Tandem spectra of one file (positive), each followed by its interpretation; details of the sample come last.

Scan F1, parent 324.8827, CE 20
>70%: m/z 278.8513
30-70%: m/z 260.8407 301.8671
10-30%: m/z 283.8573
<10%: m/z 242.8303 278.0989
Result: Likely inorganic or metal-containing ion.

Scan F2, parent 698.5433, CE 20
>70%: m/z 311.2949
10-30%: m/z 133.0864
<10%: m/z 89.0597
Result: Formula candidates: C36H76NO11+ (score 0.22, explains 48%). By mass alone: 133.0864 C6H13O3+, 89.0597 C4H9O2+.

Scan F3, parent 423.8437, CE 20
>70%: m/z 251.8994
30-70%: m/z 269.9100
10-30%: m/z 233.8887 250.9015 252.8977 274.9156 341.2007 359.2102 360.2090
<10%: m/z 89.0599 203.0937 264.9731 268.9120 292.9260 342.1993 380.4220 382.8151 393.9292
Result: Likely inorganic or metal-containing ion.

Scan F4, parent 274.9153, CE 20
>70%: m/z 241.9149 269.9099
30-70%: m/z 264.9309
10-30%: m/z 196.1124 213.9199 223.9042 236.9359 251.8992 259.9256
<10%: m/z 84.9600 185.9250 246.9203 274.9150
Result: Likely inorganic or metal-containing ion.

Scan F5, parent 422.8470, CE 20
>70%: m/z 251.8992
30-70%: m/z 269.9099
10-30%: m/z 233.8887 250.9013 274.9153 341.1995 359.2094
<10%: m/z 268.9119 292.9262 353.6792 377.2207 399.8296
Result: Likely inorganic or metal-containing ion.

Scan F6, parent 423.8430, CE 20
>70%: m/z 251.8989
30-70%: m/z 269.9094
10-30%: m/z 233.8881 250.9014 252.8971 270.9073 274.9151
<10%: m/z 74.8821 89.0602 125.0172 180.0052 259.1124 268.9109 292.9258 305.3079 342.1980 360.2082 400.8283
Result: Likely inorganic or metal-containing ion.

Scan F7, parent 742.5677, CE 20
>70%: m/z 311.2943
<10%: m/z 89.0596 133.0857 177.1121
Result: Tentatively CCCCCCCCCCCCCCCCCC(=O)OCCOCCOCCOCCOCCOCCOCCOCCOCCOCCO or a related isomer (C38H76O12, [M+NH4]+). Likely class: Fatty Acyls. A better scan would help confirm this.
Fragment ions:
- 311.2943: C20H39O2+
- 177.1121: C8H17O4+
- 133.0857: C6H13O3+
- 89.0596: C4H9O2+
Structure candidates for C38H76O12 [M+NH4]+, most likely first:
- CCCCCCCCCCCCCCCCCC(=O)OCCOCCOCCOCCOCCOCCOCCOCCOCCOCCO (63%)
- not listed (37%)

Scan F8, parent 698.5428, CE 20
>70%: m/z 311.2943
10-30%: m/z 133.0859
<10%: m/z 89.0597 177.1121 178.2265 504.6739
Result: By mass alone: 133.0859 C6H13O3+, 89.0597 C4H9O2+.

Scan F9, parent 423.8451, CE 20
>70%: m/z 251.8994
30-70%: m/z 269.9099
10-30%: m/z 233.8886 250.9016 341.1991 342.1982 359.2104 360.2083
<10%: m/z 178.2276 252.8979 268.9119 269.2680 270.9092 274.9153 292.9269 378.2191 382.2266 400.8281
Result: Likely inorganic or metal-containing ion.

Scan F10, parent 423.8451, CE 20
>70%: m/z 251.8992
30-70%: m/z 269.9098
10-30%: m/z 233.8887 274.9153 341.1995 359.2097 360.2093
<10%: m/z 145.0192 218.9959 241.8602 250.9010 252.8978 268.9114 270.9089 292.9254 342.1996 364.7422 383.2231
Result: Likely inorganic or metal-containing ion.

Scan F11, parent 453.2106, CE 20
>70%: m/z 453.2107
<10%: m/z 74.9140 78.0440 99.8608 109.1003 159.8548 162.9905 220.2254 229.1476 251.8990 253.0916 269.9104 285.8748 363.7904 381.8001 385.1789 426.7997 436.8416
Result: Tentative composition C18H38KO10+. This ion alone may not settle the call.

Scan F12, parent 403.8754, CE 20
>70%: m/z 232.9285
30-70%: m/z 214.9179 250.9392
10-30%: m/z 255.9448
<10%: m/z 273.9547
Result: Likely inorganic or metal-containing ion.

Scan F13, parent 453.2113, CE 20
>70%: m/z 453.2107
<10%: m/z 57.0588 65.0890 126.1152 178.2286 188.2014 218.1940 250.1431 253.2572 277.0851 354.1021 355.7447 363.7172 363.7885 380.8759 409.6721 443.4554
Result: Tentative composition C18H38KO10+. This ion alone may not settle the call.

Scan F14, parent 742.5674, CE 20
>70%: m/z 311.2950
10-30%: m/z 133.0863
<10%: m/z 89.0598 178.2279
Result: Tentatively CCCCCCCCCCCCCCCCCC(=O)OCCOCCOCCOCCOCCOCCOCCOCCOCCOCCO or a related isomer (C38H76O12, [M+NH4]+). Likely class: Fatty Acyls.
Fragment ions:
- 311.2950: C20H39O2+
- 133.0863: C6H13O3+
- 89.0598: C4H9O2+
Structure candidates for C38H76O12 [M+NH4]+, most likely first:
- CCCCCCCCCCCCCCCCCC(=O)OCCOCCOCCOCCOCCOCCOCCOCCOCCOCCO (66%)
- not listed (34%)

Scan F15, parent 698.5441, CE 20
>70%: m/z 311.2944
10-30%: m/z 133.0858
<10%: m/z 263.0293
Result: Likely formula C36H72O11 ([M+NH4]+, ion C36H76NO11+). Likely class: Fatty Acyls. A better scan would help confirm this.
Fragment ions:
- 311.2944: C20H39O2+
- 133.0858: C6H13O3+
Structure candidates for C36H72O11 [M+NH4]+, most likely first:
- CCCCCCCCCCCCCCCCCC(=O)OCCOCCOCCOCCOCCOCCOCCOCCOCCO (44%)
- not listed (56%)

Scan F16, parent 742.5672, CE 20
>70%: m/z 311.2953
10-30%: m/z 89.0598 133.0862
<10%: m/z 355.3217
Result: Likely formula C38H76O12 ([M+NH4]+, ion C38H80NO12+). A better scan would help confirm this.
Fragment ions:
- 355.3217: C22H43O3+
- 311.2953: C20H39O2+
- 133.0862: C6H13O3+
- 89.0598: C4H9O2+
Structure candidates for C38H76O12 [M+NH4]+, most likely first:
- CCCCCCCCCCCCCCCCCC(=O)OCCOCCOCCOCCOCCOCCOCCOCCOCCOCCO (46%)
- not listed (54%)

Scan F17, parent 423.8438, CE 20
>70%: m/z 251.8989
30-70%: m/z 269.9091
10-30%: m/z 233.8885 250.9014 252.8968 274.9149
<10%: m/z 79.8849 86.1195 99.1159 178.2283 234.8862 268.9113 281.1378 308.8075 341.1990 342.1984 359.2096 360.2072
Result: Likely inorganic or metal-containing ion.

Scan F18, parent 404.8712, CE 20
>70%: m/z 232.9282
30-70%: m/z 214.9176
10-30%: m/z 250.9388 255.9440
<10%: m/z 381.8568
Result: Likely inorganic or metal-containing ion.

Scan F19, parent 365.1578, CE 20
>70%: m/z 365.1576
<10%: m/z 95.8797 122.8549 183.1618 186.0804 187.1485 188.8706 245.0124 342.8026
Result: The ion is C14H30KO8+. This ion alone may not settle the call.

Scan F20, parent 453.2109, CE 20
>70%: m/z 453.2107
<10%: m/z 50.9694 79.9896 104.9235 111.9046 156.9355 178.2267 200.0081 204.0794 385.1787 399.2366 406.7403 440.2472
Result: Tentative composition C18H38KO10+. This ion alone may not settle the call.

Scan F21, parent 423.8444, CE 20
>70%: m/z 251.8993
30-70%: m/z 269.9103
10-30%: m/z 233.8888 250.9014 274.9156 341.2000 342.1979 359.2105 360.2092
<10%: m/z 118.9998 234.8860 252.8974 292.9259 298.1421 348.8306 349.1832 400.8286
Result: Likely inorganic or metal-containing ion.

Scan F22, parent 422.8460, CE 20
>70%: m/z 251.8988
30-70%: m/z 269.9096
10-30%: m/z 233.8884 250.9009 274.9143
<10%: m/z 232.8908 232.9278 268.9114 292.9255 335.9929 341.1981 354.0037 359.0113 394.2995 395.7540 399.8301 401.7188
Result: Likely inorganic or metal-containing ion.

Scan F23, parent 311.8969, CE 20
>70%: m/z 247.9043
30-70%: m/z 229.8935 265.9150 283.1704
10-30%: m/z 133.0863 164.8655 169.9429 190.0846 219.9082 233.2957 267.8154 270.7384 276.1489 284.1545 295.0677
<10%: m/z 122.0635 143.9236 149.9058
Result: Likely inorganic or metal-containing ion.

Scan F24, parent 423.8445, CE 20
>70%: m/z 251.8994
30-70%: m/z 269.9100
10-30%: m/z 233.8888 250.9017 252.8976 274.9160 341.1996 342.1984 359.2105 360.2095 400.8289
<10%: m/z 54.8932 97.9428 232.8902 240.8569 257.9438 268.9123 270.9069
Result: Likely inorganic or metal-containing ion.

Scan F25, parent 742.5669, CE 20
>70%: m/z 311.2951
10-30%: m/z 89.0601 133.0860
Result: Tentatively CCCCCCCCCCCCCCCCCC(=O)OCCOCCOCCOCCOCCOCCOCCOCCOCCOCCO or a related isomer (C38H76O12, [M+NH4]+). Likely class: Fatty Acyls.
Fragment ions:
- 311.2951: C20H39O2+
- 133.0860: C6H13O3+
- 89.0601: C4H9O2+
Structure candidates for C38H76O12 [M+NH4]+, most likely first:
- CCCCCCCCCCCCCCCCCC(=O)OCCOCCOCCOCCOCCOCCOCCOCCOCCOCCO (65%)
- not listed (35%)

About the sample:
Species named by the depositors: Homo sapiens
Title: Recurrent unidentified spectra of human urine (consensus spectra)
